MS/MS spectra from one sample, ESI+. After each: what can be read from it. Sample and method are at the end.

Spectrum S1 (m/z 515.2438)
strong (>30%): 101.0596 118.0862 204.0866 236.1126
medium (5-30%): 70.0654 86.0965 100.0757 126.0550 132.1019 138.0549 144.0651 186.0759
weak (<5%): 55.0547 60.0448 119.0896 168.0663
Best ion formula, uncertain: C20H39N2O13+. RT = 21 s.
Peaks:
- 236.1126 C9H18NO6+
- 204.0866 C8H14NO5+
- 186.0759 C8H12NO4+
- 168.0663 C8H10NO3+
- 144.0651 C6H10NO3+
- 138.0549 C7H8NO2+
- 132.1019 C6H14NO2+
- 126.0550 C6H8NO2+
- 118.0862 C5H12NO2+
- 101.0596 C5H9O2+
- 100.0757 C5H10NO+
- 86.0965 C5H12N+
- 70.0654 C4H8N+

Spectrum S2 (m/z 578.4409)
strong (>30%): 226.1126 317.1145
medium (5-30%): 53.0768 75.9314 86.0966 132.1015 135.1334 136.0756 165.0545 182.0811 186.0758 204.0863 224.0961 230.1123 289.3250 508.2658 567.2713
By mass alone: 136.0756 C8H10NO+, 86.0966 C5H12N+. Possible markers: 86.0966 (leucine or isoleucine immonium). RT = 23 s

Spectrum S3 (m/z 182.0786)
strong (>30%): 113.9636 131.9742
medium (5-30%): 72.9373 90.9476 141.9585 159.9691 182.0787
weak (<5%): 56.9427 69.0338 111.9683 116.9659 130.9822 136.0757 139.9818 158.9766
Composition C7H13NNaO3+; not identified further. This ion alone may not settle the call. Much of the strong signal is not assigned to this ion. RT = 32 s

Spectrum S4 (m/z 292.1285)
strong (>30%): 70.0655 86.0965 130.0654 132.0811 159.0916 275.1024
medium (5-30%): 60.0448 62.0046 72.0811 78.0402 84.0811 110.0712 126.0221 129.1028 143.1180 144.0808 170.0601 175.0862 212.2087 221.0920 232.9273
Likely Trp-Ser, NC(Cc1c[nH]c2ccccc12)C(=O)NC(CO)C(=O)O or a close isomer (C14H17N3O4, [M+H]+). RT = 40 s.
Possible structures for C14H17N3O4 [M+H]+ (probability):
- Trp-Ser, NC(Cc1c[nH]c2ccccc12)C(=O)NC(CO)C(=O)O 73%
- other 27%
Peaks:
- 275.1024 C14H15N2O4+
- 221.0920 C11H13N2O3+
- 175.0862 C10H11N2O+
- 170.0601 C11H8NO+
- 159.0916 C10H11N2+
- 144.0808 C10H10N+
- 132.0811 C9H10N+
- 130.0654 C9H8N+
- 129.1028 C6H13N2O+
- 110.0712 C5H8N3+
- 86.0965 C5H12N+
- 84.0811 C5H10N+
- 72.0811 C4H10N+
- 70.0655 C4H8N+
- 60.0448 C2H6NO+

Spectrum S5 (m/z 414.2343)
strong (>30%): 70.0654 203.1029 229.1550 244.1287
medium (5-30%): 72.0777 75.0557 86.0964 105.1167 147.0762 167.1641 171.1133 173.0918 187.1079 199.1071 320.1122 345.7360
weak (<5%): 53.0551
Best ion formula, uncertain: C18H32N5O6+. RT = 64 s.
Peaks:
- 244.1287 C10H18N3O4+
- 229.1550 C11H21N2O3+
- 203.1029 C8H15N2O4+
- 199.1071 C9H15N2O3+
- 187.1079 C8H15N2O3+
- 173.0918 C7H13N2O3+
- 171.1133 C8H15N2O2+
- 147.0762 C5H11N2O3+
- 86.0964 C5H12N+
- 75.0557 C2H7N2O+
- 70.0654 C4H8N+

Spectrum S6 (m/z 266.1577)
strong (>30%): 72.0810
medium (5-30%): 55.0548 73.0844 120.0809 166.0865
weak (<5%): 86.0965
Tentatively Valylphenylalanine, CC(C)C(N)C(=O)NC(Cc1ccccc1)C(=O)O or a related isomer (C14H20N2O3, [M+H]+). The selected precursor is its M+1 isotope peak. RT = 112 s

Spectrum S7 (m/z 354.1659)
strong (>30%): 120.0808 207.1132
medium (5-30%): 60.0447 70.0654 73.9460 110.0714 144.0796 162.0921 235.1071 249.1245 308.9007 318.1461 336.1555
Tentatively Ser-Phe-Thr, CC(O)C(NC(=O)C(Cc1ccccc1)NC(=O)C(N)CO)C(=O)O or a related isomer (C16H23N3O6, [M+H]+). Likely class: Polypeptides. RT = 50 s.
Possible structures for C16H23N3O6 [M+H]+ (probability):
- Ser-Phe-Thr, CC(O)C(NC(=O)C(Cc1ccccc1)NC(=O)C(N)CO)C(=O)O 52%
- Phe-Ser-Thr, CC(O)C(NC(=O)C(CO)NC(=O)C(N)Cc1ccccc1)C(=O)O 4%
- other 44%
Peaks:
- 336.1555 C16H22N3O5+
- 318.1461 C16H20N3O4+
- 235.1071 C12H15N2O3+
- 207.1132 C11H15N2O2+
- 162.0921 C10H12NO+
- 120.0808 C8H10N+
- 110.0714 C5H8N3+
- 70.0654 C4H8N+
- 60.0447 C2H6NO+

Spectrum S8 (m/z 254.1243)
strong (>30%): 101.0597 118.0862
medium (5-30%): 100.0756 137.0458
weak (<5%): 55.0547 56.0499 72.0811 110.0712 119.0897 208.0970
Ranked ion formulas (unconfirmed): C10H16N5O3+ 0.76; C9H20NO7+ 0.13. Top candidate: [M+H]+ of C10H15N5O3. If C10H16N5O3+: fragments: 137.0458 C5H5N4O+, 118.0862 C5H12NO2+, 110.0712 C5H8N3+, 101.0597 C5H9O2+, 100.0756 C5H10NO+. RT = 20 s

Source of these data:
Organism: Mus musculus
Acquired on: Q Exactive
Preparation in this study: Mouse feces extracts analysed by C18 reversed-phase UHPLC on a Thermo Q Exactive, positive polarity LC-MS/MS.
Run details: material: feces; medium: high-fat diet
Title: SEED - Fpr1
